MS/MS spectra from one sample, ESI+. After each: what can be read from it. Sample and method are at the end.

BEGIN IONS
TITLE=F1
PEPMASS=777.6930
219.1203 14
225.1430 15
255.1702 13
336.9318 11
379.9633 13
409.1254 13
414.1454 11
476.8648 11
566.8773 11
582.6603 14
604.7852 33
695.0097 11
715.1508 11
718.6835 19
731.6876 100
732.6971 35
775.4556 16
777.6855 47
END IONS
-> Composition C47H94NaO6+; not identified further. This scan alone may not settle the call. RT 202 s.

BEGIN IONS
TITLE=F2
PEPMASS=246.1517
81.0697 9 C6H9+
83.0846 10 C6H11+
87.0262 10 C4H7S+
98.9451 10
142.1604 18 C9H20N+
147.0279 9
148.9978 9
195.0367 9
200.1480 15 C11H22NS+ (CH2O2 lost)
221.9538 10
226.8777 9
227.1956 11
229.1246 9 C12H21O2S+ (NH3 lost)
246.1532 100 C12H24NO2S+ (precursor)
END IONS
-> Tentatively 2-octyl-1,3-thiazolidine-4-carboxylic acid, CCCCCCCCC1NC(C(=O)O)CS1 (C12H23NO2S, [M+H]+). Class: Carboxylic acids and derivatives. This scan alone may not settle the call. Estimated probability 0.63. RT 203 s.
Chance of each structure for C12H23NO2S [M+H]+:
- 2-octyl-1,3-thiazolidine-4-carboxylic acid, CCCCCCCCC1NC(C(=O)O)CS1, p=63%
- something else, p=37%

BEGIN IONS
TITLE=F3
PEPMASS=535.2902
117.9995 11
159.1162 11
164.9202 20
199.0253 10 C8H7O6+
216.8677 8
264.8936 10
285.1446 9 C16H22NaO3+
313.0548 11
359.2558 100 C21H36NaO3+
360.2692 15
386.8716 8
390.1176 8
418.9030 9
425.1187 16
427.1420 8
443.1345 8
452.9591 14
495.9363 13
END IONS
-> Ion formula probably C27H44NaO9+. This scan alone may not settle the call. Estimated probability 0.76. RT 203 s.

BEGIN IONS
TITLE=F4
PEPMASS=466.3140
132.9893 11
142.9341 8
193.1006 13 C15H13+
204.1001 8 C12H14NO2+
226.9157 9
255.1705 9
265.1678 13
286.8759 9
291.1190 8
304.1952 11
318.2014 14
319.2478 13 C17H35O5+
337.2506 31 C24H33O+
339.2681 8 C24H35O+
412.2866 100 C26H38NO3+ (3 H2O lost)
413.3001 13
430.3003 28 C26H40NO4+ (2 H2O lost)
448.1977 10
END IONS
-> Tentatively glycocholic acid, CC(CCC(=O)NCC(=O)O)C1CCC2C3C(O)CC4CC(O)CCC4(C)C3CC(O)C12C or a related isomer (C26H43NO6, [M+H]+). Class: Steroids and steroid derivatives. Estimated probability 0.56. RT 204 s.
Chance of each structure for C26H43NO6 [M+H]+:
- glycocholic acid, CC(CCC(=O)NCC(=O)O)C1CCC2C3C(O)CC4CC(O)CCC4(C)C3CC(O)C12C, p=7%
- glycohyocholic acid, CC(CCC(=O)NCC(=O)O)C1CCC2C3C(O)C(O)C4CC(O)CCC4(C)C3CCC12C, p=6%
- CC(CCC(=O)NCC(=O)O)C1CCC2C3(O)CCC4CC(O)CCC4(C)C3CC(O)C12C, p=5%
- something else, p=82%

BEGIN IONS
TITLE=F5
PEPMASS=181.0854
121.0244 4
135.0469 4
135.0786 5 C9H11O+ (CH2O2 lost)
138.9527 3
139.0388 4 C7H7O3+ (C3H6 lost)
140.0424 4
145.0521 6
153.0528 13 C8H9O3+ (C2H4 lost)
163.0745 12 C10H11O2+ (H2O lost)
181.0844 100 C10H13O3+ (precursor)
END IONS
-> Ion formula probably C10H13O3+. Estimated probability 0.66. RT 205 s.
Chance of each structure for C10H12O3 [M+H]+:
- 2-ethoxy-6,7-dihydro-5H-1-benzofuran-4-one, CCOc1cc2c(o1)CCCC2=O, p=13%
- something else, p=87%

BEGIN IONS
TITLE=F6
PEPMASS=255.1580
111.0776 8
123.1126 5
137.0952 9 C9H13O+
138.0973 6
149.1265 6
151.1115 6 C10H15O+
152.1499 18
152.9748 8
173.0529 6
177.0307 7
177.1252 8
195.1068 12
195.1387 100 C12H19O2+ (C2H4O2 lost)
196.1378 19
213.0070 8
237.1220 7
238.1497 6
END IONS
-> Likely formula C14H22O4 ([M+H]+, ion C14H23O4+). This scan alone may not settle the call. Estimated probability 0.72. RT 218 s.

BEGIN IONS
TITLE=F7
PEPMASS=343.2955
140.0645 11
229.9366 5
240.1774 7
240.2318 100 C15H30NO+
241.2328 30
287.1050 5
289.2012 12
291.1997 8
299.1430 7
335.8627 11
END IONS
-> Ion formula probably C19H39N2O3+. Estimated probability 0.82. RT 218 s.

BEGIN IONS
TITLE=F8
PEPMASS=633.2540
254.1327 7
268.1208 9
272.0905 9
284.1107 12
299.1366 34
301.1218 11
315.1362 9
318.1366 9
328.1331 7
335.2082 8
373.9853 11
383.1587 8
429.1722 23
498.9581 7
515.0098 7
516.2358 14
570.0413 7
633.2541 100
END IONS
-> No confident formula. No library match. RT 220 s.

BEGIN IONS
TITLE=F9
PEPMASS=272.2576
100.0758 5 C5H10NO+
135.0022 13
150.0049 5
167.1379 6
228.9987 5
235.1694 6
246.8819 5
249.9357 6
254.2471 100 C16H32NO+ (H2O lost)
255.2561 21
256.9706 4
272.2574 67 C16H34NO2+ (precursor)
END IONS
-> Composition C16H34NO2+; not identified further. This scan alone may not settle the call. Estimated probability 0.95. RT 224 s.
Chance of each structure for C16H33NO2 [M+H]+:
- 3-dehydrohexadecasphinganine, CCCCCCCCCCCCCC(=O)C(N)CO, p=14%
- something else, p=86%

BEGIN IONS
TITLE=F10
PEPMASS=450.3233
91.0548 7 C7H7+
109.1028 6 C8H13+
215.1831 10
217.1623 7
246.2000 8
252.1556 10
261.1026 7
267.1709 9
321.2567 8 C24H33+
335.1104 6
339.2702 16 C24H35O+
340.2726 9
380.8862 11
413.3167 11
414.2982 100 C26H40NO3+ (2 H2O lost)
415.3063 34
431.1722 9
432.3179 19
END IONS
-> Likely formula C26H43NO5 ([M+H]+, ion C26H44NO5+). Class: Steroids and steroid derivatives. Estimated probability 0.88. RT 225 s.
Chance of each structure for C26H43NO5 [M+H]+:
- glycodeoxycholic acid, CC(CCC(=O)NCC(=O)O)C1CCC2C3CCC4CC(O)CCC4(C)C3CC(O)C12C, p=30%
- Glycohyodeoxycholic acid, CC(CCC(=O)NCC(=O)O)C1CCC2C3CC(O)C4CC(O)CCC4(C)C3CCC12C, p=5%
- something else, p=65%

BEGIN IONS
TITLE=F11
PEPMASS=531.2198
225.0527 2
225.0815 3
259.0049 2
284.9571 3
309.1451 3
309.1805 13 C19H26NaO2+
310.1855 8
355.1896 19
356.1910 8
373.1970 2
404.2813 3
413.1311 2
428.9166 3
449.9039 3
450.1158 2
454.0379 3
490.2124 3
531.2220 100 C26H36NaO10+ (precursor)
END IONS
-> Ion formula probably C26H36NaO10+. Estimated probability 0.62. RT 227 s.

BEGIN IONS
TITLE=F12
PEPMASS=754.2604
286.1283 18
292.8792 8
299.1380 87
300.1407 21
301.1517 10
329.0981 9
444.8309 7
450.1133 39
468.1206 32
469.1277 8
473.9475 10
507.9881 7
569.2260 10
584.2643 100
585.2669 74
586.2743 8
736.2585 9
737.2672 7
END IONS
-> Formula candidates: C27H48NO23+ (score 0.27, explains 90%). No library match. RT 235 s.

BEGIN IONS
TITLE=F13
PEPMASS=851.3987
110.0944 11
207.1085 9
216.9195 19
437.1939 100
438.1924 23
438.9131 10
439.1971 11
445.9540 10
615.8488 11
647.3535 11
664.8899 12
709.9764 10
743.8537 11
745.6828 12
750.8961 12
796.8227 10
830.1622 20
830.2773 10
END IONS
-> Ion formula probably C48H60NaO12+. This scan alone may not settle the call. RT 242 s.

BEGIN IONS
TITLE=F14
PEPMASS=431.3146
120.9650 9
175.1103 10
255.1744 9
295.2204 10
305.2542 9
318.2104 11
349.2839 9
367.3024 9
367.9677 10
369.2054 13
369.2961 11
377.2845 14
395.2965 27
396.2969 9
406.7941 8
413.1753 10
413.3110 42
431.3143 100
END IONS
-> Ion formula probably C27H43O4+. RT 262 s.

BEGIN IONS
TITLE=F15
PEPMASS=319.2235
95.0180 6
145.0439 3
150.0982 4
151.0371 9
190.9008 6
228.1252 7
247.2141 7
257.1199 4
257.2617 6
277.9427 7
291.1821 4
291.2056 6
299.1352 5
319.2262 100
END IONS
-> Ion formula probably C20H31O3+. This scan alone may not settle the call. RT 278 s.

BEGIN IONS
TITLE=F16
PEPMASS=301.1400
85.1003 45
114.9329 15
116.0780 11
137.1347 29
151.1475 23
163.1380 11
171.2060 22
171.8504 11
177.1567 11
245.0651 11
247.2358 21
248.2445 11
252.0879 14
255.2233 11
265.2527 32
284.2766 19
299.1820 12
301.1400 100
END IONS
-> Ion formula probably C16H22NaO4+. This scan alone may not settle the call. Some main peaks are unassigned, so the spectrum may be mixed. RT 280 s.

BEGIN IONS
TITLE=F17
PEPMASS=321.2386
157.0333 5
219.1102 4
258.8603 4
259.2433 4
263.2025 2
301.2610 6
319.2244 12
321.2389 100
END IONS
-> Composition C20H33O3+; not identified further. This scan alone may not settle the call. RT 287 s.

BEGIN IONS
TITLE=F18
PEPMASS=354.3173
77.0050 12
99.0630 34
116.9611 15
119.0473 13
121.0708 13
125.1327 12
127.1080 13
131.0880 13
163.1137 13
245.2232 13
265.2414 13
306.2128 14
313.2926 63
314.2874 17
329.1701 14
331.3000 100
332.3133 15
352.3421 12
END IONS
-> Ion formula probably C23H41NNa+. This ion alone may not settle the call. Some main peaks are unassigned, so the spectrum may be mixed. RT 290 s.

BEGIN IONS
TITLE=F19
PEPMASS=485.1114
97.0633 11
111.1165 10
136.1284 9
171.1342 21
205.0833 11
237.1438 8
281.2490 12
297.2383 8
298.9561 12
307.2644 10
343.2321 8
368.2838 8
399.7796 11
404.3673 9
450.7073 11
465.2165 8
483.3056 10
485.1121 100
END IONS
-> Ion formula probably C23H21F3N2NaO3S+. This ion alone may not settle the call. RT 305 s.

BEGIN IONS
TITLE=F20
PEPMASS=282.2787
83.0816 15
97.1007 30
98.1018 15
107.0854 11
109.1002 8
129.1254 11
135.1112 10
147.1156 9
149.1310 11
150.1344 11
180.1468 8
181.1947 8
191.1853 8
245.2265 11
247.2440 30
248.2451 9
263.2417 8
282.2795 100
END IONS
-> Tentatively the lipid FA 18:1 amide (C18H35NO, [M+H]+). RT 313 s.

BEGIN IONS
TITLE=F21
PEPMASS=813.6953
184.0719 100 C5H15NO4P+
185.0682 8 C4H14N2O4P+
264.2737 10
281.2475 8 C18H33O2+
283.1360 10
327.8494 8
339.1580 7
342.7718 10
415.0324 12
455.0531 10
502.8481 9
509.2414 12
556.7578 8
560.1238 7
752.3648 11
798.6810 9
810.3925 10
812.0397 11
END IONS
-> Tentatively the lipid SM 42:2;O2 (C47H93N2O6P, [M+H]+). This scan alone may not settle the call. Estimated probability 0.63. RT 314 s.

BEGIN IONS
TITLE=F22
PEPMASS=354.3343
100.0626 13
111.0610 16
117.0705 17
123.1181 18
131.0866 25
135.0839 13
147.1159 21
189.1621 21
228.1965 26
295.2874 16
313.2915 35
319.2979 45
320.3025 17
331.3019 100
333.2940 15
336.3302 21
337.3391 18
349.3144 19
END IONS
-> Composition C22H44NO2+; not identified further. This scan alone may not settle the call. Some main peaks are unassigned, so the spectrum may be mixed. RT 317 s.

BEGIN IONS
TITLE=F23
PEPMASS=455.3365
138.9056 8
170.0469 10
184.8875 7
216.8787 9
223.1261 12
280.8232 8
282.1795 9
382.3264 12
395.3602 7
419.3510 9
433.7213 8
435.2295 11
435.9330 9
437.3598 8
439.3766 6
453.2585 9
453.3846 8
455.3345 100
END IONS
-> Ion formula probably C24H48NaO6+. This ion alone may not settle the call. RT 320 s.

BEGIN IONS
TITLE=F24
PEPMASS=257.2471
83.0851 8 C6H11+
85.0963 10
87.0433 10 C4H7O2+
89.0595 28
95.0792 8
97.0662 9 C6H9O+
101.0581 18 C5H9O2+
103.0753 25 C5H11O2+
104.0801 9
137.1304 8
139.1133 9 C9H15O+
150.1367 11
154.9279 9
155.1456 8
163.1477 9
198.0812 8
219.2054 13
257.2474 100 C16H33O2+ (precursor)
END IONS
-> Likely formula C16H32O2 ([M+H]+, ion C16H33O2+). Estimated probability 0.84. RT 325 s.
Chance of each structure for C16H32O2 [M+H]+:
- Methyl pentadecanoate, CCCCCCCCCCCCCCC(=O)OC, p=22%
- Ethyl myristate, CCCCCCCCCCCCCC(=O)OCC, p=11%
- Palmitic acid, CCCCCCCCCCCCCCCC(=O)O, p=5%
- something else, p=62%

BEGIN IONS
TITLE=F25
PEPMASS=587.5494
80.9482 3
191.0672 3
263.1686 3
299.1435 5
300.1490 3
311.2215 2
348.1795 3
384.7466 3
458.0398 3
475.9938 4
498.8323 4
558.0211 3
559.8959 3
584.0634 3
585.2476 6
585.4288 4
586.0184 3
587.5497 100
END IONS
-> Composition C36H72N2NaO2+; not identified further. This ion alone may not settle the call. RT 326 s.

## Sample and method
Organism: Homo sapiens
Acquired on: maXis
Preparation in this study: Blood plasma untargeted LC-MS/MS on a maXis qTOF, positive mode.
Sample metadata: clinical group: before antibiotics; time: 060 min after dosing; method: LC-MS/MS positive mode maXis; material: blood plasma; treatment: probe drugs (omeprazole, dextromethorphan, caffeine, midazolam)
Study: INN - Drug Metabolism Blood
MassIVE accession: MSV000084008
